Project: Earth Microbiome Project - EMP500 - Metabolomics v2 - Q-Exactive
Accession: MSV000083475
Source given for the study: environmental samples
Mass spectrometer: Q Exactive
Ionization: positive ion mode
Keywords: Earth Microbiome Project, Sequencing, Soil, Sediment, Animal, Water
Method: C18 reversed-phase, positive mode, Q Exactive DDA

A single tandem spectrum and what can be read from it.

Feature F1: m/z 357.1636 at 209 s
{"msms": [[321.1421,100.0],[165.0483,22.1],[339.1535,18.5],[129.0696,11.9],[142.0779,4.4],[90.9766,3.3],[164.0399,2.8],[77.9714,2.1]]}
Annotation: Ion formula probably C20H25N2O2S+. Estimated probability 0.60.
Assigned peaks: 339.1535: C20H23N2OS+ (H2O lost); 321.1421: C20H21N2S+ (2 H2O lost); 165.0483: C8H9N2S+; 129.0696: C10H9+
